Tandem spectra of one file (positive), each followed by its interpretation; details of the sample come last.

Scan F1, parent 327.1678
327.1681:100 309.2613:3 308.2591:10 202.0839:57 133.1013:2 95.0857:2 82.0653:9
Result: C17H24N2NaO3+; most likely C17H24N2O3 as [M+Na]+. No structure assigned. A better scan would help confirm this. RT = 3.9 min

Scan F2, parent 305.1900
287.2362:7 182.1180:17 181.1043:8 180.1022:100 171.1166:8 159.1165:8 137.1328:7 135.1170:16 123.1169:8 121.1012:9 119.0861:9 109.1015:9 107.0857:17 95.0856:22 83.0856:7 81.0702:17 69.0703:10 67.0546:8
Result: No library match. Formula: undetermined. By mass alone: 135.1170 C10H15+, 121.1012 C9H13+, 119.0861 C9H11+, 109.1015 C8H13+, 107.0857 C8H11+, 95.0856 C7H11+, 81.0702 C6H9+, 69.0703 C5H9+. RT = 3.9 min

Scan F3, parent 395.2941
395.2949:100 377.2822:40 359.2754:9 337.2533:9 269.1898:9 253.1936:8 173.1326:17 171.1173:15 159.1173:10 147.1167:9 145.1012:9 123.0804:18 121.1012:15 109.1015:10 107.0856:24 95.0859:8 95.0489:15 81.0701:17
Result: Fragments: 123.0804 C8H11O+, 107.0856 C8H11+, 81.0701 C6H9+. Composition C27H39O2+; not identified further. RT = 4.0 min.
Possible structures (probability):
  Calcipotriol, C=C1C(=CC=C2CCCC3(C)C2CCC3C(C)C=CC(O)C2CC2)CC(O)CC1O as [M+H-H2O]+ 11%
  CC(=O)C=CC(C)=CC(C)C1CCC2C(=CC=C3CC(O)CC(O)C3)CCCC21C as [M+H-H2O]+ 7%
  C=C1CCC(O)CC1=CC=C1CCCC2(C)C(C(C)CC#CC(C)(C)O)=CCC12 as [M+H]+ 4%
  23S,25-dihydroxy-24-oxocholecalciferol, C=C1CCC(O)CC1=CC=C1CCCC2(C)C1CCC2C(C)CC(O)C(=O)C(C)(C)O as [M+H-2H2O]+ 3%
  other 75%

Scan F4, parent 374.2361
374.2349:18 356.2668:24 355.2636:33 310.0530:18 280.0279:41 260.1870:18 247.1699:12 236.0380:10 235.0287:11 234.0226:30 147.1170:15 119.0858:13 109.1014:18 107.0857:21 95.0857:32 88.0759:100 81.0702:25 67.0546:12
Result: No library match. Formula: undetermined. By mass alone: 147.1170 C11H15+, 119.0858 C9H11+, 109.1014 C8H13+, 107.0857 C8H11+, 95.0857 C7H11+, 88.0759 C4H10NO+, 81.0702 C6H9+, 67.0546 C5H7+. RT = 4.0 min

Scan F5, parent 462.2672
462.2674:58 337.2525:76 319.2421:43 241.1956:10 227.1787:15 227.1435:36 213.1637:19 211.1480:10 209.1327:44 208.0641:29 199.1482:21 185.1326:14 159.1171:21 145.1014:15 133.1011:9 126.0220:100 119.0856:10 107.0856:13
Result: Best ion formula, uncertain: C26H40NO4S+. RT = 4.0 min

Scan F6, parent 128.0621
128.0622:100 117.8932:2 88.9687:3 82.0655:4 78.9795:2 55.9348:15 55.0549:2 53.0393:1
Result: Reads as inorganic or metal-containing ion. A better scan would help confirm this. RT = 4.0 min

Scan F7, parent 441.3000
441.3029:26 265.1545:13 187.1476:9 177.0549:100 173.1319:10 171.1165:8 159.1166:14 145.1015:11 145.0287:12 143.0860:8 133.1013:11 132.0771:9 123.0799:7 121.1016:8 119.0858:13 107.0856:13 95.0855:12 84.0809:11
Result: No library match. Formula: undetermined. By mass alone: 173.1319 C13H17+, 159.1166 C12H15+, 145.1015 C11H13+, 133.1013 C10H13+, 119.0858 C9H11+, 107.0856 C8H11+, 95.0855 C7H11+, 84.0809 C5H10N+. RT = 4.0 min

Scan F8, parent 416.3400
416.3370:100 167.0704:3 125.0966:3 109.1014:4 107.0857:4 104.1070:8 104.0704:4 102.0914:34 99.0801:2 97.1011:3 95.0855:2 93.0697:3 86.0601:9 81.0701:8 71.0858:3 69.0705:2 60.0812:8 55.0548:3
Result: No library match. Formula: undetermined. By mass alone: 109.1014 C8H13+, 107.0857 C8H11+, 104.1070 C5H14NO+, 104.0704 C4H10NO2+, 102.0914 C5H12NO+, 86.0601 C4H8NO+, 81.0701 C6H9+, 60.0812 C3H10N+. RT = 4.0 min

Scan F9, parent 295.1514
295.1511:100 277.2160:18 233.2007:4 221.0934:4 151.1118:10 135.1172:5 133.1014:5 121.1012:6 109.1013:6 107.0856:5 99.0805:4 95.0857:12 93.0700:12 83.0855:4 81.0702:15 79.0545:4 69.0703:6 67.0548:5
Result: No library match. Formula: undetermined. By mass alone: 151.1118 C10H15O+, 121.1012 C9H13+, 109.1013 C8H13+, 95.0857 C7H11+, 93.0700 C7H9+, 81.0702 C6H9+, 69.0703 C5H9+, 67.0548 C5H7+. RT = 4.0 min

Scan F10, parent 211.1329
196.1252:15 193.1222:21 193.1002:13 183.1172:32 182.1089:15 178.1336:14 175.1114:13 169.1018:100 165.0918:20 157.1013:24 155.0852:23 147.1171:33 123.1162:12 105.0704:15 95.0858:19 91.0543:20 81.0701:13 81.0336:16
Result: Assigned ions: 193.1222 C12H17O2+, 165.0918 C10H13O2+, 157.1013 C12H13+, 147.1171 C11H15+, 95.0858 C7H11+, 91.0543 C7H7+. Composition C12H19O3+; not identified further. RT = 4.0 min

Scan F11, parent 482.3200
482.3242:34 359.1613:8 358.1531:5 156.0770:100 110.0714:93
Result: Best ion formula, uncertain: C25H44N3O6+. A better scan would help confirm this. RT = 4.1 min

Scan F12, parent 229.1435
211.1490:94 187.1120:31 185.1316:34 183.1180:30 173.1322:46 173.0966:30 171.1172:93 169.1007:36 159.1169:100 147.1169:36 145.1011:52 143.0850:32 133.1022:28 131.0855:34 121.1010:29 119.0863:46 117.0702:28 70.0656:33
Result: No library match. Formula: undetermined. By mass alone: 121.1010 C9H13+, 70.0656 C4H8N+. RT = 4.1 min

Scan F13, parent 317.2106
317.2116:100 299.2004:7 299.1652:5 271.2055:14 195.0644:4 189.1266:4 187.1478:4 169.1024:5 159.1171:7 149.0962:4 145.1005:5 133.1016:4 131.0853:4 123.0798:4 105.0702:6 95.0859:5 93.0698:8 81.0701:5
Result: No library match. Formula: undetermined. Neutral losses: H2O to 299.2004, CH2O2 to 271.2055. By mass alone: 159.1171 C12H15+, 149.0962 C10H13O+, 133.1016 C10H13+, 131.0853 C10H11+, 105.0702 C8H9+, 95.0859 C7H11+, 93.0698 C7H9+, 81.0701 C6H9+. RT = 4.1 min

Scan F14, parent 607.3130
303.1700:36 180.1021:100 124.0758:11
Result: Assigned ions: 303.1700 C17H23N2O3+, 180.1021 C10H14NO2+, 124.0758 C7H10NO+. Best ion formula, uncertain: C33H43N4O7+. RT = 4.1 min

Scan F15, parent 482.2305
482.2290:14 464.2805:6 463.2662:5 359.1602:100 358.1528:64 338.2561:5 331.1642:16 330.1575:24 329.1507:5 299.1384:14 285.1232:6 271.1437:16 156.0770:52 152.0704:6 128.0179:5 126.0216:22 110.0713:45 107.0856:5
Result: Best ion formula, uncertain: C26H32N3O6+. A better scan would help confirm this. RT = 4.1 min

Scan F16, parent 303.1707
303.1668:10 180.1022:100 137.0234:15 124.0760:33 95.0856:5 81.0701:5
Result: Fragment formulas: 180.1022 C10H14NO2+, 137.0234 C7H5O3+, 124.0760 C7H10NO+, 95.0856 C7H11+, 81.0701 C6H9+. Best ion formula, uncertain: C17H23N2O3+. RT = 4.1 min

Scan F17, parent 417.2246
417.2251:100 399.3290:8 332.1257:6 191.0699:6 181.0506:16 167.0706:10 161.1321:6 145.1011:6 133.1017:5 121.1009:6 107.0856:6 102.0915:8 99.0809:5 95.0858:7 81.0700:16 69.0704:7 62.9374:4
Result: Peaks explained: 181.0506 C9H9O4+, 167.0706 C9H11O3+, 95.0858 C7H11+, 81.0700 C6H9+. C22H34NaO6+; most likely C22H34O6 as [M+Na]+. No structure assigned. RT = 4.1 min

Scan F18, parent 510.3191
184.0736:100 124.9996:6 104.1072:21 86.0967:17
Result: Peaks explained: 184.0736 C5H15NO4P+, 104.1072 C5H14NO+, 86.0967 C5H12N+. A weak lead: LPC 16:1;O, C24H48NO8P, [M+H]+. RT = 4.1 min

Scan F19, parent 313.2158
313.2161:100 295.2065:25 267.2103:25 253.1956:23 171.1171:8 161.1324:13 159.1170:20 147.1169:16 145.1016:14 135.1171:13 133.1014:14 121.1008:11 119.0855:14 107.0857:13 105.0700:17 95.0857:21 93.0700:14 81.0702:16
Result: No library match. Formula: undetermined. Neutral losses: H2O to 295.2065, CH2O2 to 267.2103, C2H4O2 to 253.1956. By mass alone: 159.1170 C12H15+, 147.1169 C11H15+, 133.1014 C10H13+, 119.0855 C9H11+, 105.0700 C8H9+, 95.0857 C7H11+, 93.0700 C7H9+, 81.0702 C6H9+. RT = 4.1 min

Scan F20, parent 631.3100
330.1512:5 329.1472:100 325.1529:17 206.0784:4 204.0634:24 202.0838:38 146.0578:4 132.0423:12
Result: Best ion formula, uncertain: C33H44N4NaO7+. RT = 4.2 min.
Possible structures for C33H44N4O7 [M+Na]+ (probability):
  CCC1=C(C)C(Cc2[nH]c(Cc3[nH]c(CC4NC(=O)C(C)=C4CCO)c(C)c3CCC(=O)O)c(CCC(=O)O)c2C)NC1=O 25%
  other 75%

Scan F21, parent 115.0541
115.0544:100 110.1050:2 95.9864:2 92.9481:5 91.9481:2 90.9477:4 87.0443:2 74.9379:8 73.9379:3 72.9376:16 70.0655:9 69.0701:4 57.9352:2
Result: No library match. Formula: undetermined. RT = 4.2 min

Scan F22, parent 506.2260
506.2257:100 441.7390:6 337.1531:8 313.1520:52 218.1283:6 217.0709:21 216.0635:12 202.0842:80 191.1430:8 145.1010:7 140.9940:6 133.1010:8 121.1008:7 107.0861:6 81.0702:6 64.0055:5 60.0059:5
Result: C26H33N3NaO6+; most likely C26H33N3O6 as [M+Na]+. No structure assigned. Another ion of the same compound would help confirm this. RT = 4.2 min

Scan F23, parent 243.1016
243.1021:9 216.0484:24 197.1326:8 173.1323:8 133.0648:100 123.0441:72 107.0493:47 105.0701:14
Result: Assigned ions: 133.0648 C9H9O+, 123.0441 C7H7O2+. [M+H]+ of C15H14O3, probably Equol, Oc1ccc(C2COc3cc(O)ccc3C2)cc1. Likely class: Isoflavonoids. RT = 4.2 min.
Possible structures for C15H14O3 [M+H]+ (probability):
  Equol, Oc1ccc(C2COc3cc(O)ccc3C2)cc1 88%
  other 12%

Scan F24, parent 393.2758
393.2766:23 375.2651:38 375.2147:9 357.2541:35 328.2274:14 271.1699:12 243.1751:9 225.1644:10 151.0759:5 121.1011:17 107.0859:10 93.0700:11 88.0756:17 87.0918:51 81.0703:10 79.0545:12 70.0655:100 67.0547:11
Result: Assigned ions: 375.2651 C22H35N2O3+, 357.2541 C22H33N2O2+, 121.1011 C9H13+, 88.0756 C4H10NO+, 87.0918 C4H11N2+, 70.0655 C4H8N+. C22H37N2O4+; most likely C22H36N2O4 as [M+H]+. No structure assigned. RT = 4.2 min

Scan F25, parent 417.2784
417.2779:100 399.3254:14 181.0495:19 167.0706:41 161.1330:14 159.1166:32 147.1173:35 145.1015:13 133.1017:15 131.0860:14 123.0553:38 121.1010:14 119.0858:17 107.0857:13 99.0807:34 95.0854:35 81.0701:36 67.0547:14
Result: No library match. Candidate ion formulas, none certain: C21H41N2O4S+ (96% of fragment height). Top candidate: [M+H]+ of C21H40N2O4S. Assuming C21H41N2O4S+: peaks explained: 167.0706 C9H11O3+, 147.1173 C11H15+, 123.0553 C6H7N2O+, 99.0807 C6H11O+, 95.0854 C7H11+, 81.0701 C6H9+. RT = 4.2 min

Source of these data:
Species: Mus musculus
Mass spectrometer: Q Exactive
Sample: setting: chronic disruption of rhythms; time: day 62; treatment: vehicle (borate-buffered saline); latitude and longitude as deposited: 40.10 N, 107.25 W; strain: C57BL/6N; material: feces; social defeat: SD; method: C18 reverse phase, positive mode, Q Exactive
Study: ONR Primary - Stool
Keywords: GNPS, stool, sleep, metabolomics
